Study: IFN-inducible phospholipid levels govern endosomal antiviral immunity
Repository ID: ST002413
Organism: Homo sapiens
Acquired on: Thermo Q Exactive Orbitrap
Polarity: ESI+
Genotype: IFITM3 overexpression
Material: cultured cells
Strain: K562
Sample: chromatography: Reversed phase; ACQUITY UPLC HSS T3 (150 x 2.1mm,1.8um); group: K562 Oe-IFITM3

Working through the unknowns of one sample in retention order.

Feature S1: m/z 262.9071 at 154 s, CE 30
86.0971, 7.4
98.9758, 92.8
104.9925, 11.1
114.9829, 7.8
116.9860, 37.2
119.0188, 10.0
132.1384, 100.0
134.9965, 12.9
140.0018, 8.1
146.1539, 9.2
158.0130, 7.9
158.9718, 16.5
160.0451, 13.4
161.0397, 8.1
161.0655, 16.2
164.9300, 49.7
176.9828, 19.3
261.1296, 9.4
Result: Neutral losses: H3PO4 to 164.9300. Formula: undetermined. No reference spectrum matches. The spectrum may be mixed.

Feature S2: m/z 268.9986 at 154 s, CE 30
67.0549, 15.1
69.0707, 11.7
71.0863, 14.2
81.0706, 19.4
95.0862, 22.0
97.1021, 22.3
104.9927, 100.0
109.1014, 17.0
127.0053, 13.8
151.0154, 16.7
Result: Reads as salt cluster ion (C6H9O6Na4+). Estimated probability 0.97.

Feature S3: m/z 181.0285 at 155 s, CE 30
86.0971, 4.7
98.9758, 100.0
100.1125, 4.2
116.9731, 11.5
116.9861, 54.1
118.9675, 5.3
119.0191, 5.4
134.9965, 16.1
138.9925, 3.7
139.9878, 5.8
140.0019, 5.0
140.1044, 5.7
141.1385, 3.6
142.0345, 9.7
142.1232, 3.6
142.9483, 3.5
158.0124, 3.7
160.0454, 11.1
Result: Reads as calcium adduct ion (CaC6H9N2O2+). Estimated probability 0.68.

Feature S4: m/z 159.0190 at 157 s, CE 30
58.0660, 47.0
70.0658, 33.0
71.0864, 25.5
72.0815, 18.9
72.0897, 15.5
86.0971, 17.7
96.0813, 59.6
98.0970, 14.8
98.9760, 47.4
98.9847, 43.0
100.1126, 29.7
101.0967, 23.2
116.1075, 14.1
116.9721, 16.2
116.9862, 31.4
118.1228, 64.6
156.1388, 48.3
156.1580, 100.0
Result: Formula: undetermined. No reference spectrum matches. The spectrum may be mixed.

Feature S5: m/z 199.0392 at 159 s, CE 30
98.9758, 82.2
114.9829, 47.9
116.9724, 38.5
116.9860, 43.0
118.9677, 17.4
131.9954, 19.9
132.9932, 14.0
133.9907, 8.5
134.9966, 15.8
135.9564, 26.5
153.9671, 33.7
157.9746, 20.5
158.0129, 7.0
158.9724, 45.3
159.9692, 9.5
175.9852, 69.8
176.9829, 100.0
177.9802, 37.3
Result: Reads as inorganic or metal-containing ion. Estimated probability 0.80. The spectrum may be mixed.

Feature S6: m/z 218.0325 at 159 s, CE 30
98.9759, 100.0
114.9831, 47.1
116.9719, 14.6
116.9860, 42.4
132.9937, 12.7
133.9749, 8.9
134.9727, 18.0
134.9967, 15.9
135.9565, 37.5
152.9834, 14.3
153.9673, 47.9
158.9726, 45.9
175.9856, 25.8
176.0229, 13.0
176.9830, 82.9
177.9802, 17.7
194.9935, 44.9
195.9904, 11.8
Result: Reads as inorganic or metal-containing ion. Estimated probability 0.80. The spectrum may be mixed.

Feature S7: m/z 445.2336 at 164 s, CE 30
56.4884, 1.2
59.0613, 100.0 "C2H7N2+"
60.0645, 2.7
60.4946, 1.3
76.4687, 1.5
92.0789, 1.7
98.7172, 1.6
126.3063, 1.6
Result: Ion formula probably C24H33N2O6+. Another ion of the same compound would help confirm this. Estimated probability 0.74.

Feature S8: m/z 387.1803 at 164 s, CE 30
50.0677, 3.0
56.0840, 2.2
69.0341, 2.9
104.1359, 2.9
105.0703, 100.0 "C8H9+"
106.0735, 9.8
121.0652, 7.4 "C8H9O+"
226.8836, 3.1
269.9930, 3.4
Result: Tentatively Cc1ccc(C2OC3COC(c4ccc(C)cc4)OC3C(C(O)CO)O2)cc1 (C22H26O6, [M+H]+). Estimated probability 0.50.
Candidates for C22H26O6 [M+H]+, with the chance of each: Cc1ccc(C2OC3COC(c4ccc(C)cc4)OC3C(C(O)CO)O2)cc1 (0.50); Cc1ccc(C2OCC(C3OC(c4ccc(C)cc4)OC3C(O)CO)O2)cc1 (0.05); Cc1ccc(C2OCC(C(O)C(O)C3COC(c4ccc(C)cc4)O3)O2)cc1 (0.04); not listed (0.41)

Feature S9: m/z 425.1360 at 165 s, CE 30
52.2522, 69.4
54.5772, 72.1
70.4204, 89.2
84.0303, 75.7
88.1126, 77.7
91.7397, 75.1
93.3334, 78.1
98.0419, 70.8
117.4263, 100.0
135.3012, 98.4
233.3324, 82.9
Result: Ion formula C22H26KO6+; adduct and structure open. Another ion of the same compound would help confirm this. Much of the strong signal is not assigned to this ion.

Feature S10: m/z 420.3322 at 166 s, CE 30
57.0708, 24.0 "C4H9+"
64.0156, 14.1
92.0774, 18.4
171.1382, 100.0 "C10H19O2+"
172.1415, 21.8
339.3563, 16.7
Result: Likely Triethylene glycol bis(2-ethylhexanoate), CCCCC(CC)C(=O)OCCOCCOCCOC(=O)C(CC)CCCC or a close isomer (C22H42O6, [M+NH4]+). Estimated probability 0.82.
Candidates for C22H42O6 [M+NH4]+, with the chance of each: Triethylene glycol bis(2-ethylhexanoate), CCCCC(CC)C(=O)OCCOCCOCCOC(=O)C(CC)CCCC (0.42); not listed (0.58)

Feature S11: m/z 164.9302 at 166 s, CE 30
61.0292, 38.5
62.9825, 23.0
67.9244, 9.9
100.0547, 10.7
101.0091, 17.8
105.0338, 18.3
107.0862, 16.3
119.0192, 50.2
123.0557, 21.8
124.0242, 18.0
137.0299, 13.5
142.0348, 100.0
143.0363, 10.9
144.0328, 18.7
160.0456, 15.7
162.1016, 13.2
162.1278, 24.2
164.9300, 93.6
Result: Formula: undetermined. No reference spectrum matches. The spectrum may be mixed.

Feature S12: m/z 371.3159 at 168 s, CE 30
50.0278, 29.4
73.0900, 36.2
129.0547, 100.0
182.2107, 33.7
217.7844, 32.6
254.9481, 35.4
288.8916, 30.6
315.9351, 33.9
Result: Ion formula C22H43O4+; adduct and structure open. A better scan would help confirm this. Much of the strong signal is not assigned to this ion.

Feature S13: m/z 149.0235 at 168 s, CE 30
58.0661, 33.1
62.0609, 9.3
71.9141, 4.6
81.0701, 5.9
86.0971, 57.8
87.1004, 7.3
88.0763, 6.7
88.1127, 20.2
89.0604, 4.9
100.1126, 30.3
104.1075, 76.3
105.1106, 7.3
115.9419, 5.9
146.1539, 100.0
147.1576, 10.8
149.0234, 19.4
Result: Formula: undetermined. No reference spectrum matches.

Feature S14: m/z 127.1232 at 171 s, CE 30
56.0504, 17.4 "C3H6N+ (loss of C4H9N)"
58.0660, 85.5 "C3H8N+ (loss of C4H7N)"
59.0693, 2.8
69.0708, 1.4
70.0659, 21.2 "C4H8N+ (loss of C3H7N)"
71.0692, 1.0
72.0816, 4.3 "C4H10N+ (loss of C3H5N)"
82.0658, 1.7
84.0815, 2.1
86.0970, 2.4
88.0762, 1.6
88.1127, 27.1 "C5H14N+ (loss of C2HN)"
99.0809, 4.4
110.0968, 4.1 "C7H12N+ (loss of NH3)"
124.1123, 2.8
125.0712, 2.3
125.1075, 6.1
127.1231, 100.0 "C7H15N2+ (precursor)"
Result: Likely formula C7H14N2 ([M+H]+, ion C7H15N2+). Estimated probability 0.71.

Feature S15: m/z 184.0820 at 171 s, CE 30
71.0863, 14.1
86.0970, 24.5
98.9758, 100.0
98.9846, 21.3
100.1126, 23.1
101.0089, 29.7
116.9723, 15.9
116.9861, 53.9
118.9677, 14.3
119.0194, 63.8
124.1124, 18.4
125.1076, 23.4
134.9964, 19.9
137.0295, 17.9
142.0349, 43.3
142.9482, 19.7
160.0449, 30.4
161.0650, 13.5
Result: Neutral losses: C3H6 to 142.0349. Formula: undetermined. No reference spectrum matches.

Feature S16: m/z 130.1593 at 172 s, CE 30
56.0504, 4.4
58.0660, 30.2 "C3H8N+ (loss of C5H12)"
59.0694, 1.8
70.0659, 6.9
72.0815, 67.3 "C4H10N+ (loss of C4H10)"
73.0894, 3.4
86.0970, 97.0 "C5H12N+ (loss of C3H8)"
88.0762, 2.2
88.1126, 18.6 "C5H14N+ (loss of C3H6)"
90.0919, 100.0
99.0809, 2.4
100.1125, 11.7 "C6H14N+ (loss of C2H6)"
114.1280, 7.8 "C7H16N+ (loss of CH4)"
115.1358, 10.6
127.1230, 20.3
128.1071, 3.0
128.1267, 4.3
130.1590, 9.5 "C8H20N+ (precursor)"
Result: Ion formula C8H20N+; adduct and structure open. Likely class: Organonitrogen compounds. Estimated probability 0.95.
Candidates for C8H20N [M]+, with the chance of each: diethyl-methyl-propylazanium, CCC[N+](C)(CC)CC (0.06); Tetraethylammonium, CC[N+](CC)(CC)CC (0.04); not listed (0.90)

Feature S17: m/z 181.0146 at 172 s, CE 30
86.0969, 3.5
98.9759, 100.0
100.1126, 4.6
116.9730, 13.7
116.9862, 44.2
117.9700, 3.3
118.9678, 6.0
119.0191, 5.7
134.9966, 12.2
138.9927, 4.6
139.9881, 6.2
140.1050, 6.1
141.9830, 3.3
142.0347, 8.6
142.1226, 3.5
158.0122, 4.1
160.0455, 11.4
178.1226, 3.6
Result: Reads as calcium adduct ion (CaC5H10O3Na+). Estimated probability 0.65. The spectrum may be mixed.

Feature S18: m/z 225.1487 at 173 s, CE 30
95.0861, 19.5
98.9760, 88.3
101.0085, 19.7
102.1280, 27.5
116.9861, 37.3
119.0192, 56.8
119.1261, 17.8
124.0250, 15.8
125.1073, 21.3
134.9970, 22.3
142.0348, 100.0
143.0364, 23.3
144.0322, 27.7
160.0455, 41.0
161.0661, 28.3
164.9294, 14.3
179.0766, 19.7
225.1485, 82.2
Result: Ion formula probably C13H21O3+. The call may need more than this one scan. Much of the strong signal is not assigned to this ion. The spectrum may be mixed.

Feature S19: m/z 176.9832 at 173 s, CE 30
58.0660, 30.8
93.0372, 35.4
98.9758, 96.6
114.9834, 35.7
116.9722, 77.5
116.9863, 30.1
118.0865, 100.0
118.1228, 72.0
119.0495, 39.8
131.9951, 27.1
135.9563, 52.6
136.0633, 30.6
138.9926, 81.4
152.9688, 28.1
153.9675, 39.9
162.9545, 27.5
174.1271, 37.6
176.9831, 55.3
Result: Formula: undetermined. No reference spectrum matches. The spectrum may be mixed.

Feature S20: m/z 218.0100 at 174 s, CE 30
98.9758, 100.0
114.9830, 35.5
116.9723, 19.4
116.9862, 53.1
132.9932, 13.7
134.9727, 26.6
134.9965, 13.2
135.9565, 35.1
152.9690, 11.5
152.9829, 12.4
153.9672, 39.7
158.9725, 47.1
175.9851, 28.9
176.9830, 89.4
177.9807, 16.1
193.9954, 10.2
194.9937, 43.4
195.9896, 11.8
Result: Reads as inorganic or metal-containing ion. Estimated probability 0.80. The spectrum may be mixed.

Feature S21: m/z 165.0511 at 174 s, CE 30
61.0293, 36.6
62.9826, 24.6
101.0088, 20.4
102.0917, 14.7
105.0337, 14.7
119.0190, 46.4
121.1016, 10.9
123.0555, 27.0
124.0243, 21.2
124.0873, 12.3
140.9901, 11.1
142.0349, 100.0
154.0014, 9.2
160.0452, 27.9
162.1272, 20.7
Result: Reads as magnesium adduct ion (MgC6H9N2O2+). A better scan would help confirm this. Estimated probability 0.92. The spectrum may be mixed.

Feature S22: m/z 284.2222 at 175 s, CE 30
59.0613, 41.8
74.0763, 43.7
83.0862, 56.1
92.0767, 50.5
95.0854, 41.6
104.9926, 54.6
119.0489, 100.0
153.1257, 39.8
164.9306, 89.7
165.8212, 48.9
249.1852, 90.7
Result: Ion formula probably C16H30NO3+. A better scan would help confirm this. Much of the strong signal is not assigned to this ion. The spectrum may be mixed.

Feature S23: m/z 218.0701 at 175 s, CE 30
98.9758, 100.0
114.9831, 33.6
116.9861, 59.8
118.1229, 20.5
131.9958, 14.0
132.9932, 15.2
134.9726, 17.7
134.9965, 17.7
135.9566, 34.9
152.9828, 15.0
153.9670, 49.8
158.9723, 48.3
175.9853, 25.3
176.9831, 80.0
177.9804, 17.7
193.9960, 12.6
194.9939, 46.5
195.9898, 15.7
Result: Formula: undetermined. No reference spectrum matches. The spectrum may be mixed.

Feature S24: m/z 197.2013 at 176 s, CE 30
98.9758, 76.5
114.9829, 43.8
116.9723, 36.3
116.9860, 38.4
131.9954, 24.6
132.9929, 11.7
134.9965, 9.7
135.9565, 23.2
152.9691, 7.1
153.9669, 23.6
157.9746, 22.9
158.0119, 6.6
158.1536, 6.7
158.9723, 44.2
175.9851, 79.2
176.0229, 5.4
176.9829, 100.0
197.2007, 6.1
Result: Ion formula probably C12H25N2+. The call may need more than this one scan. Much of the strong signal is not assigned to this ion.

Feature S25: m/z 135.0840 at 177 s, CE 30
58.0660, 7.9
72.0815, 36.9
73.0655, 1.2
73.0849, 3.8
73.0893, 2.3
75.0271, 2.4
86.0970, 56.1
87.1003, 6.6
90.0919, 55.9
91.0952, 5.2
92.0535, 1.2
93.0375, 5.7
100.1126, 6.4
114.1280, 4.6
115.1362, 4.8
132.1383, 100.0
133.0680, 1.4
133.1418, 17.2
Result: Formula: undetermined. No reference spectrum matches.
